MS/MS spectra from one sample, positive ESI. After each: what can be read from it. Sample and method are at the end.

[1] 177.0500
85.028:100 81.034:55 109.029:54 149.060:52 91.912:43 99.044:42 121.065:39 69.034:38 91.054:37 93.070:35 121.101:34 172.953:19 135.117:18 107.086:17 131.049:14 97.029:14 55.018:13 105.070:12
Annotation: Fragments with one fitting formula: 109.029 C6H5O2+, 105.070 C8H9+, 99.044 C5H7O2+. No formula scored well. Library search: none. tR 5.5 min.

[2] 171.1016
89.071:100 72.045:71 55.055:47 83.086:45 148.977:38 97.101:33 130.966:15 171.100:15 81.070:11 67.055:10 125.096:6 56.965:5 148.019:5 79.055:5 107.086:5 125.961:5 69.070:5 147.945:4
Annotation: Ion formula C9H15O3+; adduct and structure open. This scan alone may not settle the call. tR 3.2 min.

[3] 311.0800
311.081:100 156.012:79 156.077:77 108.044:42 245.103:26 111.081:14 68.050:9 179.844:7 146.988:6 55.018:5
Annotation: [M+H]+ of C12H14N4O4S, probably Sulfadimethoxine, COc1cc(NS(=O)(=O)c2ccc(N)cc2)nc(OC)n1. tR 3.6 min.
Annotated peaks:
- m/z 55.018 C3H3O+
- m/z 68.050 C4H6N+
- m/z 108.044 C6H6NO+
- m/z 111.081 C7H11O+
- m/z 156.012 C6H6NO2S+
- m/z 156.077 C6H10N3O2+
- m/z 245.103 C12H13N4O2+ (loss of H2O2S)
- m/z 311.081 precursor
Possible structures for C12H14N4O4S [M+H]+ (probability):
- Sulfadimethoxine, COc1cc(NS(=O)(=O)c2ccc(N)cc2)nc(OC)n1 (0.81)
- Sulfadoxine, COc1ncnc(NS(=O)(=O)c2ccc(N)cc2)c1OC (0.07)
- sulphamoprine, COc1cc(OC)nc(NS(=O)(=O)c2ccc(N)cc2)n1 (0.06)
- other (0.06)

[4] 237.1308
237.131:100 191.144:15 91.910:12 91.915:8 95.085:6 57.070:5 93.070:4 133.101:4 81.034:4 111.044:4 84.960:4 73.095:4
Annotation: Likely formula C14H20OS ([M+H]+, ion C14H21OS+). This scan alone may not settle the call. tR 5.0 min.
Annotated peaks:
- m/z 57.070 C4H9+
- m/z 81.034 C5H5O+
- m/z 93.070 C7H9+
- m/z 95.085 C7H11+
- m/z 133.101 C10H13+
- m/z 191.144 C13H19O+ (loss of CH2S)
- m/z 237.131 precursor

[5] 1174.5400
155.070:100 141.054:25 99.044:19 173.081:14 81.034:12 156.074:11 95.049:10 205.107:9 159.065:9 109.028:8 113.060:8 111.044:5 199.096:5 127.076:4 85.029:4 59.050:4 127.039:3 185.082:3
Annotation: Fragments with one fitting formula: 173.081 C8H13O4+, 159.065 C7H11O4+, 155.070 C8H11O3+, 141.054 C7H9O3+, 113.060 C6H9O2+, 111.044 C6H7O2+, 109.028 C6H5O2+, 99.044 C5H7O2+, 95.049 C6H7O+, 81.034 C5H5O+. No formula scored well. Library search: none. tR 5.0 min.

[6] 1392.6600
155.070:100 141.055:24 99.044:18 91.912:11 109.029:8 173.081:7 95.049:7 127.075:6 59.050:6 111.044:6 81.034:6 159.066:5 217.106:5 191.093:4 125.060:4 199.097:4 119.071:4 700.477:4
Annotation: Fragments with one fitting formula: 173.081 C8H13O4+, 159.066 C7H11O4+, 155.070 C8H11O3+, 141.055 C7H9O3+, 127.075 C7H11O2+, 111.044 C6H7O2+, 109.029 C6H5O2+, 99.044 C5H7O2+, 95.049 C6H7O+, 81.034 C5H5O+, 59.050 C3H7O+. No formula scored well. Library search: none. tR 5.0 min.

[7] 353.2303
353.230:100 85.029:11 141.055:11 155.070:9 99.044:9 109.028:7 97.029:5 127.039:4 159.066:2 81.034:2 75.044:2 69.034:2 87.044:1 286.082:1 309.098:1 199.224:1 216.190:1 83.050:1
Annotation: Fragments with one fitting formula: 159.066 C7H11O4+, 155.070 C8H11O3+, 141.055 C7H9O3+, 127.039 C6H7O3+, 109.028 C6H5O2+, 99.044 C5H7O2+, 97.029 C5H5O2+, 87.044 C4H7O2+, 85.029 C4H5O2+, 83.050 C5H7O+, 81.034 C5H5O+, 75.044 C3H7O2+, 69.034 C4H5O+. No formula scored well. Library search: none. tR 4.6 min.

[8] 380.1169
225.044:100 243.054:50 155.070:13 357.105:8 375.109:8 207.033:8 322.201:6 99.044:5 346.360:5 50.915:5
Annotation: Likely siloxane background ion. tR 4.2 min.

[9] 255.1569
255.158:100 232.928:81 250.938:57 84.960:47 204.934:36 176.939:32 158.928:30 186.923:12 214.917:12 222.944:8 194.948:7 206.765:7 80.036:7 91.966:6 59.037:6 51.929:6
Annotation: Likely inorganic or metal-containing ion. tR 4.0 min.

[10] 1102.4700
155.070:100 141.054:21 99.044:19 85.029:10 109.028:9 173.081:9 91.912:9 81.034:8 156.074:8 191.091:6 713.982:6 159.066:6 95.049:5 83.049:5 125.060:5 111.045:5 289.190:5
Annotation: Fragments with one fitting formula: 173.081 C8H13O4+, 155.070 C8H11O3+, 141.054 C7H9O3+, 109.028 C6H5O2+, 99.044 C5H7O2+, 95.049 C6H7O+, 85.029 C4H5O2+, 81.034 C5H5O+. No formula scored well. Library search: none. tR 5.1 min.

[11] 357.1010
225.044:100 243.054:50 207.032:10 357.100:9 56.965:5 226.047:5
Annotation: Likely siloxane background ion. tR 4.2 min.

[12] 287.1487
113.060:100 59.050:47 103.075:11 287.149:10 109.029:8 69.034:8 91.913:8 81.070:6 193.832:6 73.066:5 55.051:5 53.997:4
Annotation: Best ion formula, uncertain: C14H23O6+. tR 4.9 min.
Annotated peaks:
- m/z 59.050 C3H7O+
- m/z 69.034 C4H5O+
- m/z 73.066 C4H9O+
- m/z 81.070 C6H9+
- m/z 103.075 C5H11O2+
- m/z 109.029 C6H5O2+
- m/z 113.060 C6H9O2+
- m/z 287.149 precursor
Possible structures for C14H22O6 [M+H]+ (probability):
- C=C(C)C(=O)OCCOCCOCCOC(=O)C(=C)C (0.41)
- other (0.59)

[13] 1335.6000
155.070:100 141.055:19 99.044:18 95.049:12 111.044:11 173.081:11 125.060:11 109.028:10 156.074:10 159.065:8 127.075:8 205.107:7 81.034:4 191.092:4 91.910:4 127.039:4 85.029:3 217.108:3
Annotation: Fragments with one fitting formula: 173.081 C8H13O4+, 159.065 C7H11O4+, 155.070 C8H11O3+, 141.055 C7H9O3+, 127.075 C7H11O2+, 125.060 C7H9O2+, 111.044 C6H7O2+, 109.028 C6H5O2+, 99.044 C5H7O2+, 95.049 C6H7O+. No formula scored well. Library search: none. tR 5.0 min.

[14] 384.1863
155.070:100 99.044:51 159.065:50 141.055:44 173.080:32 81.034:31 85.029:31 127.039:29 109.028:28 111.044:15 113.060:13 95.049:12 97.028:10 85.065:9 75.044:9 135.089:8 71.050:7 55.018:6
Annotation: Likely formula C15H26O10 ([M+NH4]+, ion C15H30NO10+). tR 5.0 min.
Annotated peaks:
- m/z 55.018 C3H3O+
- m/z 71.050 C4H7O+
- m/z 75.044 C3H7O2+
- m/z 81.034 C5H5O+
- m/z 85.029 C4H5O2+
- m/z 85.065 C5H9O+
- m/z 95.049 C6H7O+
- m/z 97.028 C5H5O2+
- m/z 99.044 C5H7O2+
- m/z 109.028 C6H5O2+
- m/z 111.044 C6H7O2+
- m/z 113.060 C6H9O2+
- m/z 127.039 C6H7O3+
- m/z 141.055 C7H9O3+
- m/z 155.070 C8H11O3+
- m/z 159.065 C7H11O4+
- m/z 173.080 C8H13O4+

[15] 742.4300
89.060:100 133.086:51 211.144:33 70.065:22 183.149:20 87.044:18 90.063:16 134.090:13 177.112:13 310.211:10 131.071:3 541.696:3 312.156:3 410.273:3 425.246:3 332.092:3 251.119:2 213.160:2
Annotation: Fragments with one fitting formula: 133.086 C6H13O3+, 89.060 C4H9O2+, 87.044 C4H7O2+, 70.065 C4H8N+. Often a marker: 133.086 (polyethylene glycol unit), 89.060 (polyethylene glycol unit), 70.065 (proline immonium); isomers are possible. No formula scored well. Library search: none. tR 3.3 min.

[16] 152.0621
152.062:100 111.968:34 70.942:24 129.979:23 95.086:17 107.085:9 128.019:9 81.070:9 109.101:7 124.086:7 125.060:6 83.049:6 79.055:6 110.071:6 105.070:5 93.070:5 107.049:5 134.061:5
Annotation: No formula scored well. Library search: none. tR 3.7 min.

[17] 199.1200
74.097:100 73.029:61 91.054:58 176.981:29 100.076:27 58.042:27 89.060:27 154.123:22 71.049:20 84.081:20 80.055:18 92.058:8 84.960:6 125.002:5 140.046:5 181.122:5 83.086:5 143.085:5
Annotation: Fragments with one fitting formula: 154.123 C9H16NO+, 100.076 C5H10NO+, 91.054 C7H7+, 84.081 C5H10N+, 74.097 C4H12N+. Often a marker: 91.054 (benzyl or tropylium), 84.081 (lysine or pipecolate immonium); isomers are possible. Formula candidates: C6H20N2O3P+, score 0.12. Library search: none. tR 3.1 min.

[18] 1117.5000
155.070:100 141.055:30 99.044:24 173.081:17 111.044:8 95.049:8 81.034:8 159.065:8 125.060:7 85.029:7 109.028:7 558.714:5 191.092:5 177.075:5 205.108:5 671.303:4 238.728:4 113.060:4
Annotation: Best ion formula, uncertain: C60H77O20+. tR 5.0 min.
Annotated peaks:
- m/z 81.034 C5H5O+
- m/z 85.029 C4H5O2+
- m/z 95.049 C6H7O+
- m/z 99.044 C5H7O2+
- m/z 109.028 C6H5O2+
- m/z 111.044 C6H7O2+
- m/z 125.060 C7H9O2+
- m/z 141.055 C7H9O3+
- m/z 155.070 C8H11O3+
- m/z 159.065 C7H11O4+
- m/z 173.081 C8H13O4+
- m/z 177.075 C7H13O5+
- m/z 191.092 C8H15O5+
- m/z 205.108 C9H17O5+

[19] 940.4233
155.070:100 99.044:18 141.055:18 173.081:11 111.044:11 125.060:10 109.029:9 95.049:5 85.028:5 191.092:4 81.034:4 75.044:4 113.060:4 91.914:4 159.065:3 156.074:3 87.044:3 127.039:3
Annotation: Fragments with one fitting formula: 173.081 C8H13O4+, 155.070 C8H11O3+, 141.055 C7H9O3+, 125.060 C7H9O2+, 111.044 C6H7O2+, 109.029 C6H5O2+, 99.044 C5H7O2+, 95.049 C6H7O+, 85.028 C4H5O2+. No formula scored well. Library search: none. tR 5.5 min.

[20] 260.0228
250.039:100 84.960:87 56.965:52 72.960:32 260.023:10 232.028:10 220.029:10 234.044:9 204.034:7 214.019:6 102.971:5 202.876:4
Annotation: Reads as calcium adduct ion (CaC11H10NO4+). tR 3.2 min.

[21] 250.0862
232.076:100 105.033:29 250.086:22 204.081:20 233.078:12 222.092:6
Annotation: [M+H]+ of C16H11NO2; best candidate, uncertain: 2-Cyano-3,3-diphenylacrylic acid, N#CC(C(=O)O)=C(c1ccccc1)c1ccccc1. tR 4.6 min.
Annotated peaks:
- m/z 105.033 C7H5O+
- m/z 204.081 C15H10N+ (loss of CH2O2)
- m/z 222.092 C15H12NO+ (loss of CO)
- m/z 232.076 C16H10NO+ (loss of H2O)
- m/z 250.086 precursor
Possible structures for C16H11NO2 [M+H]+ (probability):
- 2-Cyano-3,3-diphenylacrylic acid, N#CC(C(=O)O)=C(c1ccccc1)c1ccccc1 (0.68)
- other (0.32)

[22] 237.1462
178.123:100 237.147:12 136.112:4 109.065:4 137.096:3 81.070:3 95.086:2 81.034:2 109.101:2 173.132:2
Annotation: Ion formula C12H22NaO3+; adduct and structure open. This ion alone may not settle the call. Some main peaks are unassigned, so the spectrum may be mixed. tR 4.7 min.

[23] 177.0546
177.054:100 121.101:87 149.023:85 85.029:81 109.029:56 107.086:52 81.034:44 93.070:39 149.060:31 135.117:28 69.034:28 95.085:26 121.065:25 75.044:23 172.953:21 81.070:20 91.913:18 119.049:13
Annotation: Ion formula C10H9O3+; adduct and structure open. tR 5.0 min.
Annotated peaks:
- m/z 69.034 C4H5O+
- m/z 81.034 C5H5O+ (loss of C5H4O2)
- m/z 85.029 C4H5O2+ (loss of C6H4O)
- m/z 93.070 C7H9+ (loss of C3O3)
- m/z 109.029 C6H5O2+ (loss of C4H4O)
- m/z 119.049 C8H7O+ (loss of C2H2O2)
- m/z 121.065 C8H9O+ (loss of C2O2)
- m/z 149.023 C8H5O3+ (loss of C2H4)
- m/z 149.060 C9H9O2+ (loss of CO)
- m/z 177.054 precursor

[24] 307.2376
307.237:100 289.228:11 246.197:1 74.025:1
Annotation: Likely formula C18H30N2O2 ([M+H]+, ion C18H31N2O2+). tR 3.9 min.
Annotated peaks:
- m/z 246.197 C17H26O+•
- m/z 289.228 C18H29N2O+ (loss of H2O)
- m/z 307.237 precursor

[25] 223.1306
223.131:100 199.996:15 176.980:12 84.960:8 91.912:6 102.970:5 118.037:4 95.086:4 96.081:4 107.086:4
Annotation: Likely inorganic or metal-containing ion. This scan alone may not settle the call. tR 4.3 min.

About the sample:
Species: Homo sapiens
Instrument: Q Exactive
Preparation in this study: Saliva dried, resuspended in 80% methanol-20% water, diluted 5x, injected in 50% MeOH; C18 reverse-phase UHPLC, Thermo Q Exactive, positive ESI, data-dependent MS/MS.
Material: saliva
Extract: 80% methanol
Time: waking
Dataset: SEED - Saliva Dataset
